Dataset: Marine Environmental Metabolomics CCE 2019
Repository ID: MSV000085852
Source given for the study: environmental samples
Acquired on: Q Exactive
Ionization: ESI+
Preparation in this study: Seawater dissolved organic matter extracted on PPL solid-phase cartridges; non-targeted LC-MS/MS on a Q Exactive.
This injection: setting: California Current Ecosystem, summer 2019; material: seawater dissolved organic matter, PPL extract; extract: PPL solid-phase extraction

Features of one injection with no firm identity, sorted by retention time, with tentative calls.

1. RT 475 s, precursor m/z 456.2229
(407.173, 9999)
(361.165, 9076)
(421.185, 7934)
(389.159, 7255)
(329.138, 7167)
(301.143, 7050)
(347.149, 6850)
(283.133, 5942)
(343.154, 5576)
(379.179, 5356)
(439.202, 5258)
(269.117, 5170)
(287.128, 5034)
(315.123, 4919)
Likely formula C22H30O9 ([M+NH4]+, ion C22H34NO9+).

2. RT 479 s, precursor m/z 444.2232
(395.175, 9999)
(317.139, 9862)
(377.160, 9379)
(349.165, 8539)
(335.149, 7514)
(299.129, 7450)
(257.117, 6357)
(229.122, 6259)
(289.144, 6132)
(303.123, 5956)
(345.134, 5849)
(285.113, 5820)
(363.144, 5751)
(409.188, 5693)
Likely formula C21H30O9 ([M+NH4]+, ion C21H34NO9+).
Peak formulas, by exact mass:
m/z 229.122 C15H17O2+
m/z 299.129 C18H19O4+
m/z 317.139 C18H21O5+
m/z 335.149 C18H23O6+
m/z 345.134 C19H21O6+ (C2H13NO3 lost)
m/z 349.165 C19H25O6+ (C2H9NO3 lost)
m/z 363.144 C19H23O7+ (C2H11NO2 lost)
m/z 377.160 C20H25O7+ (CH9NO2 lost)
m/z 409.188 C21H29O8+ (H2O + NH3 lost)

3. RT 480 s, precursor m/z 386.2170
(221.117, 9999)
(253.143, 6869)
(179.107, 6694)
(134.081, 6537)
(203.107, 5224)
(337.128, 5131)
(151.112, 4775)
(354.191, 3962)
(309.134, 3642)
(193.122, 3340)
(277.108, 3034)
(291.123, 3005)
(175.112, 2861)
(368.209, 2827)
Tentative composition C19H32NO7+.
Peak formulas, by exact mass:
m/z 134.081 C5H12NO3+
m/z 151.112 C10H15O+
m/z 175.112 C12H15O+
m/z 179.107 C11H15O2+
m/z 193.122 C12H17O2+
m/z 203.107 C13H15O2+
m/z 221.117 C13H17O3+
m/z 291.123 C16H19O5+ (C3H13NO2 lost)
m/z 309.134 C16H21O6+ (C3H11NO lost)
m/z 354.191 C18H28NO6+ (CH4O lost)
m/z 368.209 C19H30NO6+ (H2O lost)

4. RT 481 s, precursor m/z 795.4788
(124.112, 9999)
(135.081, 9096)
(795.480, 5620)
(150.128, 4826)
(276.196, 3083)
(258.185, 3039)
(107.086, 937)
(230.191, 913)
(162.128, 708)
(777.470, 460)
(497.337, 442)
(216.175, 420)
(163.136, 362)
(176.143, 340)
Fragments with one fitting formula: 162.128 C11H16N+, 150.128 C10H16N+, 124.112 C8H14N+, 107.086 C8H11+.

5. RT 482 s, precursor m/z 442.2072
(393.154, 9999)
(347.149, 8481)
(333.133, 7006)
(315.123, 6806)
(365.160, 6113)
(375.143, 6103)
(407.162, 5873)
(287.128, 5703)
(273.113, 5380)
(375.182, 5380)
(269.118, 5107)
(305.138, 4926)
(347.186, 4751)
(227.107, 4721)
Likely formula C21H28O9 ([M+NH4]+, ion C21H32NO9+).
Peak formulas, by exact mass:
m/z 227.107 C15H15O2+
m/z 305.138 C17H21O5+
m/z 315.123 C18H19O5+
m/z 333.133 C18H21O6+
m/z 347.149 C19H23O6+ (C2H9NO3 lost)
m/z 347.186 C20H27O5+ (CH5NO4 lost)
m/z 365.160 C19H25O7+ (C2H7NO2 lost)

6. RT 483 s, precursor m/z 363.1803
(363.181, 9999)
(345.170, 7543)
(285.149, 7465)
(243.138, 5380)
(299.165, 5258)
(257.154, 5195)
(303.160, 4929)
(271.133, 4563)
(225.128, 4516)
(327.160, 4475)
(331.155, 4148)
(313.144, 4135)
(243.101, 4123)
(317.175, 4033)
Likely formula C20H26O6 ([M+H]+, ion C20H27O6+).
Peak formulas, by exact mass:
m/z 225.128 C16H17O+
m/z 243.138 C16H19O2+
m/z 257.154 C17H21O2+
m/z 285.149 C18H21O3+ (C2H6O3 lost)
m/z 299.165 C19H23O3+ (CH2O2 + H2O lost)
m/z 303.160 C18H23O4+ (C2H4O2 lost)
m/z 313.144 C19H21O4+ (CH6O2 lost)
m/z 317.175 C19H25O4+ (CH2O2 lost)
m/z 327.160 C20H23O4+ (2 H2O lost)
m/z 331.155 C19H23O5+ (CH4O lost)
m/z 345.170 C20H25O5+ (H2O lost)
m/z 363.181 precursor

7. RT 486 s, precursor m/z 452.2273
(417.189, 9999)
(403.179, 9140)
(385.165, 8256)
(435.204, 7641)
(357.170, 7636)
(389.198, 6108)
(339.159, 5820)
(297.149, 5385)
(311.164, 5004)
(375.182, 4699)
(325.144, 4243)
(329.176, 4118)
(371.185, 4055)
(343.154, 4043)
Likely formula C23H30O8 ([M+NH4]+, ion C23H34NO8+). Likely class: Prenol lipids.
Peak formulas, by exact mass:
m/z 311.164 C20H23O3+
m/z 325.144 C20H21O4+
m/z 329.176 C20H25O4+
m/z 339.159 C21H23O4+
m/z 343.154 C20H23O5+
m/z 357.170 C21H25O5+ (C2H9NO3 lost)
m/z 375.182 C21H27O6+ (C2H7NO2 lost)
m/z 385.165 C22H25O6+ (CH9NO2 lost)
m/z 389.198 C22H29O6+ (CH5NO2 lost)
m/z 435.204 C23H31O8+ (NH3 lost)

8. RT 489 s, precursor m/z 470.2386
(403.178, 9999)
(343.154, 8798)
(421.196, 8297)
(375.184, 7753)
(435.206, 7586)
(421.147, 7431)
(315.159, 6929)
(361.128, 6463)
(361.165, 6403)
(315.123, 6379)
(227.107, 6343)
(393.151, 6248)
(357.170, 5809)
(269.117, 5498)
Composition C23H36NO9+; not identified further.

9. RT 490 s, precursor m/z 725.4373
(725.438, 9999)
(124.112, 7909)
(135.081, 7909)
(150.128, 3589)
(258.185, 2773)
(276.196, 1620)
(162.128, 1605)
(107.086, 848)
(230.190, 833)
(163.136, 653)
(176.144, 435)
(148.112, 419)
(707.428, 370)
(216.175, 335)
Formula candidates: C41H61N2O9+ 0.48. Fragments with one fitting formula: 162.128 C11H16N+, 150.128 C10H16N+, 148.112 C10H14N+, 124.112 C8H14N+, 107.086 C8H11+.

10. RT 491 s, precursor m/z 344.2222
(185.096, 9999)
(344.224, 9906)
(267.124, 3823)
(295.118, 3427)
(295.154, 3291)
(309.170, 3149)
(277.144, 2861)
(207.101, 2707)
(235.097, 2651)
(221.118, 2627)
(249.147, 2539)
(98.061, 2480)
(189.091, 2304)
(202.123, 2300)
Composition C21H30NO3+; not identified further. A better scan would help confirm this.
Peak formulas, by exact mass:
m/z 98.061 C5H8NO+
m/z 185.096 C13H13O+
m/z 189.091 C12H13O2+
m/z 202.123 C13H16NO+
m/z 221.118 C13H17O3+
m/z 344.224 precursor

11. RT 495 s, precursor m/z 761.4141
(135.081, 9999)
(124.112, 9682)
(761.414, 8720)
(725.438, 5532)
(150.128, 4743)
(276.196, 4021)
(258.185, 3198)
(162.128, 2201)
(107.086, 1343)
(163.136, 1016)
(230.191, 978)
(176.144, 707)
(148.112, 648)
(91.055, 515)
Fragments with one fitting formula: 162.128 C11H16N+, 150.128 C10H16N+, 148.112 C10H14N+, 124.112 C8H14N+, 107.086 C8H11+, 91.055 C7H7+.

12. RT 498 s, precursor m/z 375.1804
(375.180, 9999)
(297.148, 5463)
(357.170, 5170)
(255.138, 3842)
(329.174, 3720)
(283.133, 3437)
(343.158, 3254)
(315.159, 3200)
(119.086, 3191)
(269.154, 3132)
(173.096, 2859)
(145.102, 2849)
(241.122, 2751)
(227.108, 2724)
Composition C21H27O6+; not identified further.
Peak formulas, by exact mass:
m/z 119.086 C9H11+
m/z 145.102 C11H13+
m/z 173.096 C12H13O+
m/z 227.108 C15H15O2+
m/z 241.122 C16H17O2+
m/z 255.138 C17H19O2+
m/z 269.154 C18H21O2+
m/z 283.133 C18H19O3+ (C3H8O3 lost)
m/z 315.159 C19H23O4+ (C2H4O2 lost)
m/z 357.170 C21H25O5+ (H2O lost)
m/z 375.180 precursor

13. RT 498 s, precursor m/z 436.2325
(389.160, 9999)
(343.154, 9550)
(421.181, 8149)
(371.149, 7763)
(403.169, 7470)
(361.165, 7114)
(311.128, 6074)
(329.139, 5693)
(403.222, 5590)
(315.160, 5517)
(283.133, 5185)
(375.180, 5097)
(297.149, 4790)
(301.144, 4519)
Tentative composition C23H34NO7+. A better scan would help confirm this.
Peak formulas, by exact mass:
m/z 301.144 C18H21O4+
m/z 315.160 C19H23O4+
m/z 343.154 C20H23O5+ (C3H11NO2 lost)
m/z 361.165 C20H25O6+ (C3H9NO lost)

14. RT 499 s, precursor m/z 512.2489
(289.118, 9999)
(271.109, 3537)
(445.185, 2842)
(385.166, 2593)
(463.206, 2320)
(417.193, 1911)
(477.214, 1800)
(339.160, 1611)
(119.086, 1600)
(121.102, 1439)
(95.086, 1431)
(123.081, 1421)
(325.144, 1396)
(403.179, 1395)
Likely formula C25H34O10 ([M+NH4]+, ion C25H38NO10+). A better scan would help confirm this.
Peak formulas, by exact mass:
m/z 95.086 C7H11+
m/z 119.086 C9H11+
m/z 121.102 C9H13+
m/z 123.081 C8H11O+
m/z 385.166 C22H25O6+
m/z 417.193 C23H29O7+ (C2H9NO3 lost)
m/z 477.214 C25H33O9+ (H2O + NH3 lost)

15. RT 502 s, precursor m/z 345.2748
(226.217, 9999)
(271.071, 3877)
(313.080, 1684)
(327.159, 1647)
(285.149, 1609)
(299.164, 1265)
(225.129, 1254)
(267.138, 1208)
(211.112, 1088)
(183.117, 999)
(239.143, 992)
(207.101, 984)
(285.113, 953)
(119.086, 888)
Tentative composition C18H37N2O4+. A better scan would help confirm this.

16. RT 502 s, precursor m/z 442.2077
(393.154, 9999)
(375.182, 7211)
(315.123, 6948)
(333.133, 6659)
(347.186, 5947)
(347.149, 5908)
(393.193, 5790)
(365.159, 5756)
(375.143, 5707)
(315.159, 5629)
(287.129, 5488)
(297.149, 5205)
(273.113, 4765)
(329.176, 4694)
Likely formula C21H28O9 ([M+NH4]+, ion C21H32NO9+).
Peak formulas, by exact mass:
m/z 297.149 C19H21O3+
m/z 315.159 C19H23O4+
m/z 329.176 C20H25O4+
m/z 333.133 C18H21O6+
m/z 347.149 C19H23O6+ (C2H9NO3 lost)
m/z 347.186 C20H27O5+ (CH5NO4 lost)

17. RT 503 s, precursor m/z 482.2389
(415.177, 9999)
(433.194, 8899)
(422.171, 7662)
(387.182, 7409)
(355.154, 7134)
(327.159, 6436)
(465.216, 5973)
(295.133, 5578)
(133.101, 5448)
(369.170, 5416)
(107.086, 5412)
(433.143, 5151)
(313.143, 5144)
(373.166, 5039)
Composition C24H36NO9+; not identified further. A better scan would help confirm this.

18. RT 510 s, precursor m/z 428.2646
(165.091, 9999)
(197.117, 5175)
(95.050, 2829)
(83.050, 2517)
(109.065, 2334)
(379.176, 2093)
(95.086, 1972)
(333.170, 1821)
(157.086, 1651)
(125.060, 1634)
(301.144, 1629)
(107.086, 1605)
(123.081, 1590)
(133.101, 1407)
Likely formula C22H37NO7 ([M+H]+, ion C22H38NO7+).
Peak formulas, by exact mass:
m/z 83.050 C5H7O+
m/z 95.050 C6H7O+
m/z 95.086 C7H11+
m/z 107.086 C8H11+
m/z 109.065 C7H9O+
m/z 123.081 C8H11O+
m/z 125.060 C7H9O2+
m/z 133.101 C10H13+
m/z 157.086 C8H13O3+
m/z 165.091 C10H13O2+
m/z 197.117 C11H17O3+
m/z 333.170 C19H25O5+ (C3H13NO2 lost)

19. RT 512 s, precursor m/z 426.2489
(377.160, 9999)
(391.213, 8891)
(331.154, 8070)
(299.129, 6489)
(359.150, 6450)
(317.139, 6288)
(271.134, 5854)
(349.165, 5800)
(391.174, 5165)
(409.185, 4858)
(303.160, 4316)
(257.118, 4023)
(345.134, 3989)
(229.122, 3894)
Likely formula C22H32O7 ([M+NH4]+, ion C22H36NO7+). Much of the strong signal is not assigned to this ion.

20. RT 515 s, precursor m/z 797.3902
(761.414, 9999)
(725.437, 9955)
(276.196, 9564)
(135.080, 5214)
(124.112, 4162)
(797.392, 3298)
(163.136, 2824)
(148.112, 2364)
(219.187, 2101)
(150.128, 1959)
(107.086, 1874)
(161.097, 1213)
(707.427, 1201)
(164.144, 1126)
Fragments with one fitting formula: 164.144 C11H18N+, 150.128 C10H16N+, 148.112 C10H14N+, 124.112 C8H14N+, 107.086 C8H11+.

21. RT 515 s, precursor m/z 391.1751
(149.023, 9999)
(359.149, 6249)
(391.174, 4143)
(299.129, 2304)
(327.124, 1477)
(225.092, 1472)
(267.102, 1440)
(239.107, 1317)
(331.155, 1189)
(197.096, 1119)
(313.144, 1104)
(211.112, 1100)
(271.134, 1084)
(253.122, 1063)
Likely formula C21H26O7 ([M+H]+, ion C21H27O7+).
Peak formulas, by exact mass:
m/z 149.023 C8H5O3+
m/z 197.096 C14H13O+
m/z 211.112 C15H15O+
m/z 225.092 C15H13O2+
m/z 239.107 C16H15O2+
m/z 271.134 C17H19O3+
m/z 299.129 C18H19O4+ (C3H8O3 lost)
m/z 313.144 C19H21O4+ (C2H6O3 lost)
m/z 327.124 C19H19O5+ (C2H8O2 lost)
m/z 331.155 C19H23O5+ (C2H4O2 lost)
m/z 359.149 C20H23O6+ (CH4O lost)
m/z 391.174 precursor

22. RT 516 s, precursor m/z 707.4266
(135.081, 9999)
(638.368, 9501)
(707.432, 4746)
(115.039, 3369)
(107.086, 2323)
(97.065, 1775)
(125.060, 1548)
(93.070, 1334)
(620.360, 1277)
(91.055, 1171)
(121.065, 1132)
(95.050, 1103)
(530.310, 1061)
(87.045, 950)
Formula candidates: C33H63N4O10S+ 0.20. Fragments with one fitting formula: 125.060 C7H9O2+, 121.065 C8H9O+, 115.039 C5H7O3+, 107.086 C8H11+, 97.065 C6H9O+, 95.050 C6H7O+, 93.070 C7H9+, 91.055 C7H7+, 87.045 C4H7O2+.

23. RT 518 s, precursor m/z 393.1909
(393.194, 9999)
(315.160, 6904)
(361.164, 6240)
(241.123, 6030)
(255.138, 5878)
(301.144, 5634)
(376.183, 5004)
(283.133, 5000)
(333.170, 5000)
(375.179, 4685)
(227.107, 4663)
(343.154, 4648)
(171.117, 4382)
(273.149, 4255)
Likely formula C21H28O7 ([M+H]+, ion C21H29O7+).
Peak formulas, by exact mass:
m/z 171.117 C13H15+
m/z 227.107 C15H15O2+
m/z 241.123 C16H17O2+
m/z 255.138 C17H19O2+
m/z 273.149 C17H21O3+
m/z 283.133 C18H19O3+
m/z 301.144 C18H21O4+ (C3H8O3 lost)
m/z 315.160 C19H23O4+ (C2H6O3 lost)
m/z 333.170 C19H25O5+ (C2H4O2 lost)
m/z 393.194 precursor

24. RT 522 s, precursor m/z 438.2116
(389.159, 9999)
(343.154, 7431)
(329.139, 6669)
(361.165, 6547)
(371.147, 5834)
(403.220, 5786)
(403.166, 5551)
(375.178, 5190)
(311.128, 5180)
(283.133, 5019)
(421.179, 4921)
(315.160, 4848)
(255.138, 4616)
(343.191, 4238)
Likely formula C22H28O8 ([M+NH4]+, ion C22H32NO8+).

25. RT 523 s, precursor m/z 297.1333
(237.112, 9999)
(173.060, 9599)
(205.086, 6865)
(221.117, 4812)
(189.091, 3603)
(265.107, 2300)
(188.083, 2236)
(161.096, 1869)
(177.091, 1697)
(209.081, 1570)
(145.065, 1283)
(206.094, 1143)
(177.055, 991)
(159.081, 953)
Likely formula C15H20O6 ([M+H]+, ion C15H21O6+).
Peak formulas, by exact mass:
m/z 145.065 C10H9O+
m/z 159.081 C11H11O+
m/z 161.096 C11H13O+
m/z 177.055 C10H9O3+
m/z 177.091 C11H13O2+
m/z 188.083 C12H12O2+•
m/z 189.091 C12H13O2+
m/z 205.086 C12H13O3+ (C3H8O3 lost)
m/z 206.094 C12H14O3+•
m/z 209.081 C11H13O4+ (C4H8O2 lost)
m/z 221.117 C13H17O3+ (C2H4O3 lost)

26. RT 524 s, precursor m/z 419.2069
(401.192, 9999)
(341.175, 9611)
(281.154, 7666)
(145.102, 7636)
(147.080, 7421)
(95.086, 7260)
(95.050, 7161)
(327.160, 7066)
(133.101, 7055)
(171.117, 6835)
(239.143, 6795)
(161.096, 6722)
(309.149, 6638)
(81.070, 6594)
Tentative composition C23H31O7+.
Peak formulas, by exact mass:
m/z 81.070 C6H9+
m/z 95.050 C6H7O+
m/z 95.086 C7H11+
m/z 133.101 C10H13+
m/z 145.102 C11H13+
m/z 147.080 C10H11O+
m/z 161.096 C11H13O+
m/z 171.117 C13H15+
m/z 239.143 C17H19O+
m/z 281.154 C19H21O2+
m/z 309.149 C20H21O3+
m/z 327.160 C20H23O4+ (C3H8O3 lost)
m/z 341.175 C21H25O4+ (C2H6O3 lost)

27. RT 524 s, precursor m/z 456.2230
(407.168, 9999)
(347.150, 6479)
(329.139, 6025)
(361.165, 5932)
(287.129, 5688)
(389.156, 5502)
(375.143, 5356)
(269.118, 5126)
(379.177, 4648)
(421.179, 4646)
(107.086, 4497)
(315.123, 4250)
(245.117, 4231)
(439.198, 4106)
Composition C22H34NO9+; not identified further.
Peak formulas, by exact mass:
m/z 107.086 C8H11+
m/z 245.117 C15H17O3+
m/z 329.139 C19H21O5+
m/z 347.150 C19H23O6+
m/z 361.165 C20H25O6+ (C2H9NO3 lost)
m/z 379.177 C20H27O7+ (C2H7NO2 lost)
m/z 439.198 C22H31O9+ (NH3 lost)

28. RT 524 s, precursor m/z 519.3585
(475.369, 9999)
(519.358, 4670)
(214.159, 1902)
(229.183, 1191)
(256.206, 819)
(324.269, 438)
Likely formula C33H46N2O3 ([M+H]+, ion C33H47N2O3+).
Peak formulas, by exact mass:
m/z 214.159 C15H20N+
m/z 229.183 C16H23N+•
m/z 256.206 C18H26N+
m/z 324.269 C23H34N+
m/z 475.369 C32H47N2O+ (CO2 lost)
m/z 519.358 precursor

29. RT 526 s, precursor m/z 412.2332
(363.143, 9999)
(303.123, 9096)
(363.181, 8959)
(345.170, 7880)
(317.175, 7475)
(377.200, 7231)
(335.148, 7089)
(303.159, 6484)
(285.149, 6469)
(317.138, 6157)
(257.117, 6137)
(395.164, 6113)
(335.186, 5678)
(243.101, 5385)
Likely formula C21H30O7 ([M+NH4]+, ion C21H34NO7+).
